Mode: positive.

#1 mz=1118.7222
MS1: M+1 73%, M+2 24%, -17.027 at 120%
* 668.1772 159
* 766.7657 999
Tentative composition C60H96N9O11+. Another ion of the same compound would help confirm this. Much of the strong signal is not assigned to this ion. tR 7.8 min. Collision energy 35.

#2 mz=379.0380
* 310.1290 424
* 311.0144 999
Likely inorganic or metal-containing ion. A better scan would help confirm this. (p = 0.78). tR 7.2 min. Collision energy 35.

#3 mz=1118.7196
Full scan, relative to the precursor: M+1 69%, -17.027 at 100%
* 648.2176 999 "C33H34N3O11+"
* 667.3488 352
Tentative composition C60H96N9O11+. Another ion of the same compound would help confirm this. (p = 0.78). tR 7.7 min. Collision energy 35.

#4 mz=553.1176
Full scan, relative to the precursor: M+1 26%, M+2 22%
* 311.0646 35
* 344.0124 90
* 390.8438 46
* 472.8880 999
Likely inorganic or metal-containing ion. (p = 0.65). tR 6.9 min. Collision energy 35.

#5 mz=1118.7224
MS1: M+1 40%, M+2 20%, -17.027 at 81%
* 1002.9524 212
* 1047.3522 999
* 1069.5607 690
Tentative composition C60H96N9O11+. Another ion of the same compound would help confirm this. Much of the strong signal is not assigned to this ion. tR 7.6 min. Collision energy 35.

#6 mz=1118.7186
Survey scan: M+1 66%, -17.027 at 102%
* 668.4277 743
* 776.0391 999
Tentative composition C60H96N9O11+. Another ion of the same compound would help confirm this. Much of the strong signal is not assigned to this ion. tR 7.5 min. Collision energy 35.

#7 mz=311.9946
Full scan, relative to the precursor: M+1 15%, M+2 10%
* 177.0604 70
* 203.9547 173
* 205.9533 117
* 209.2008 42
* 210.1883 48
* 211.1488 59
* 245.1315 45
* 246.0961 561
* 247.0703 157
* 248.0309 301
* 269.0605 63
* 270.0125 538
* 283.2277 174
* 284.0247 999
Likely metal adduct ion. A better scan would help confirm this. (p = 0.68). tR 4.3 min. Collision energy 35.

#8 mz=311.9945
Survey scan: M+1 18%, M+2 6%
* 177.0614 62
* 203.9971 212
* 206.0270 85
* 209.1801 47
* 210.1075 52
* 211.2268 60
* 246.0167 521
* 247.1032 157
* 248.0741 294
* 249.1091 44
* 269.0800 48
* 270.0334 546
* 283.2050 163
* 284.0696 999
Likely inorganic or metal-containing ion. A better scan would help confirm this. (p = 0.78). tR 2.4 min. Collision energy 35.

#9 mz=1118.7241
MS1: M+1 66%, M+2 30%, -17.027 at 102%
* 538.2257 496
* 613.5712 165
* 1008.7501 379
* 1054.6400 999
Tentative composition C60H96N9O11+. Another ion of the same compound would help confirm this. Much of the strong signal is not assigned to this ion. tR 7.9 min. Collision energy 35.

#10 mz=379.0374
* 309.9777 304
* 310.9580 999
Likely inorganic or metal-containing ion. A better scan would help confirm this. (p = 0.78). tR 7.3 min. Collision energy 35.

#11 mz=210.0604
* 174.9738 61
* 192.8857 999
Likely inorganic or metal-containing ion. A better scan would help confirm this. (p = 0.78). tR 7.9 min. Collision energy 35.

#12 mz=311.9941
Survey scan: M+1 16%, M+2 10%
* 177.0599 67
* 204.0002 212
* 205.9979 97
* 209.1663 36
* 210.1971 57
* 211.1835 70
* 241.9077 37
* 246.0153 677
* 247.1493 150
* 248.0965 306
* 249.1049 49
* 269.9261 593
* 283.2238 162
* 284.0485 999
Likely inorganic or metal-containing ion. A better scan would help confirm this. (p = 0.78). tR 2.9 min. Collision energy 35.

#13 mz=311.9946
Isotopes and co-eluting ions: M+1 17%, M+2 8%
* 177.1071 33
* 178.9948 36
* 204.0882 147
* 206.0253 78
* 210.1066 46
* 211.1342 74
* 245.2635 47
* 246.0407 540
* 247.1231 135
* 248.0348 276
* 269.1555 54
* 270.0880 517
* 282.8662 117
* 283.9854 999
Likely inorganic or metal-containing ion. A better scan would help confirm this. (p = 0.78). tR 0.3 min. Collision energy 35.

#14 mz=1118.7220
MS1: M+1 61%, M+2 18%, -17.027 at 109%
* 355.2881 240 "C22H35N4+"
* 498.9875 999
* 588.5576 319
[M+NH4]+ of C60H92N8O11; a weak lead is Aureobasidin A, CCC(C)C1NC(=O)C2CCCN2C(=O)C(Cc2ccccc2)N(C)C(=O)C(Cc2ccccc2)NC(=O)C(C(C)C)N(C)C(=O)C(C(C)CC)OC(=O)C(C(C)(C)O)N(C)C(=O)C(CC(C)C)NC(=O)C(C(C)C)N(C)C1=O or something close to it. Another ion of the same compound would help confirm this. (p = 0.51). tR 7.7 min. Collision energy 35.

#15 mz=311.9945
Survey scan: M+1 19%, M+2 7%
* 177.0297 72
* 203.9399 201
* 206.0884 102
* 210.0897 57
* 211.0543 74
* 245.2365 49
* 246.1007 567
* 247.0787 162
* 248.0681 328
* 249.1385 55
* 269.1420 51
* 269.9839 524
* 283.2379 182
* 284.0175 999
Likely inorganic or metal-containing ion. A better scan would help confirm this. (p = 0.78). tR 2.0 min. Collision energy 35.

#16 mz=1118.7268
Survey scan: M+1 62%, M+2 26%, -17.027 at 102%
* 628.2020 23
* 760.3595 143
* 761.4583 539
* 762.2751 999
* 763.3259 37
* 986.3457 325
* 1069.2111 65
Tentative composition C60H96N9O11+. Another ion of the same compound would help confirm this. Much of the strong signal is not assigned to this ion. tR 6.8 min. Collision energy 35.

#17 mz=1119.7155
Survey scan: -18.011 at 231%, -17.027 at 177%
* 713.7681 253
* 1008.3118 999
Tentative composition C60H95N8O12+. Another ion of the same compound would help confirm this. Much of the strong signal is not assigned to this ion. tR 7.2 min. Collision energy 35.

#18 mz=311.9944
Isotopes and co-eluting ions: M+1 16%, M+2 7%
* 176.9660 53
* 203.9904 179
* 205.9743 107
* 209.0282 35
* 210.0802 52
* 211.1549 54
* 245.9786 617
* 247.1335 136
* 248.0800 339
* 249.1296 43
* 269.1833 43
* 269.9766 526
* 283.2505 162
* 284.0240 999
Likely inorganic or metal-containing ion. A better scan would help confirm this. (p = 0.78). tR 5.4 min. Collision energy 35.

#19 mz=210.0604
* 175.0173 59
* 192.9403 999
Likely inorganic or metal-containing ion. A better scan would help confirm this. (p = 0.78). tR 7.9 min. Collision energy 35.

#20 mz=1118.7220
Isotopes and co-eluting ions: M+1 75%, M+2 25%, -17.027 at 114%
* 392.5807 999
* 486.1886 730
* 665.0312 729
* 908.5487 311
Tentative composition C60H96N9O11+. Another ion of the same compound would help confirm this. Much of the strong signal is not assigned to this ion. tR 7.5 min. Collision energy 35.

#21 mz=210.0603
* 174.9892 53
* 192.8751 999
Likely inorganic or metal-containing ion. A better scan would help confirm this. (p = 0.78). tR 7.9 min. Collision energy 35.

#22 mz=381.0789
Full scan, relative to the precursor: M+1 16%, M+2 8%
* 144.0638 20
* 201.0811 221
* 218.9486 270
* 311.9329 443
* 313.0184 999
Likely inorganic or metal-containing ion. A better scan would help confirm this. (p = 0.78). tR 6.5 min. Collision energy 35.

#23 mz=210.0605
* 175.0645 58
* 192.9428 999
Likely inorganic or metal-containing ion. A better scan would help confirm this. (p = 0.78). tR 7.8 min. Collision energy 35.

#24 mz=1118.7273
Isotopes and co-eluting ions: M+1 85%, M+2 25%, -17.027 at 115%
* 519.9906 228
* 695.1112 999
Tentative composition C60H96N9O11+. Another ion of the same compound would help confirm this. Much of the strong signal is not assigned to this ion. tR 7.8 min. Collision energy 35.

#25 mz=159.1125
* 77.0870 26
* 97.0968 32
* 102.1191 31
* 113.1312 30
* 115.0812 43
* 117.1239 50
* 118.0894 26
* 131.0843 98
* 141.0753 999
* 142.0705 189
Ion formula C7H15N2O2+; adduct and structure open. A better scan would help confirm this. Much of the strong signal is not assigned to this ion. tR 7.1 min. Collision energy 35.

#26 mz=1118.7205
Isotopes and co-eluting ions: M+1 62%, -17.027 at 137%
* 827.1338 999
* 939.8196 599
Tentative composition C60H96N9O11+. Another ion of the same compound would help confirm this. Much of the strong signal is not assigned to this ion. tR 7.3 min. Collision energy 35.

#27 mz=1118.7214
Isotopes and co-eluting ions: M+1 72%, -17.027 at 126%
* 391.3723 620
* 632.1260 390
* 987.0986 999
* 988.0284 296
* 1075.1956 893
Tentative composition C60H96N9O11+. Another ion of the same compound would help confirm this. Much of the strong signal is not assigned to this ion. tR 7.5 min. Collision energy 35.

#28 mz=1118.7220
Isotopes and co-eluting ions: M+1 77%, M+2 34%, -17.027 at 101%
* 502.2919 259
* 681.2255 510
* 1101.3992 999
Tentative composition C60H96N9O11+. Another ion of the same compound would help confirm this. Much of the strong signal is not assigned to this ion. tR 7.7 min. Collision energy 35.

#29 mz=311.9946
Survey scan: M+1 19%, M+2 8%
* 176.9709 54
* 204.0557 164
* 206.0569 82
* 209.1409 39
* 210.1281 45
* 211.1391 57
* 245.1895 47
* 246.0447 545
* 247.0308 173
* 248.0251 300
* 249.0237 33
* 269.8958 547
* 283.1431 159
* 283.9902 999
Likely inorganic or metal-containing ion. A better scan would help confirm this. (p = 0.78). tR 0.9 min. Collision energy 35.

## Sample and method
Source given for the study: Brassica oleracea var. capitata
Acquired on: LTQ-FT (Thermo Fisher Scientific)
This injection: organism: Brassica oleracea var. capitata; cultivar: T-767; tissue: leaf
Study: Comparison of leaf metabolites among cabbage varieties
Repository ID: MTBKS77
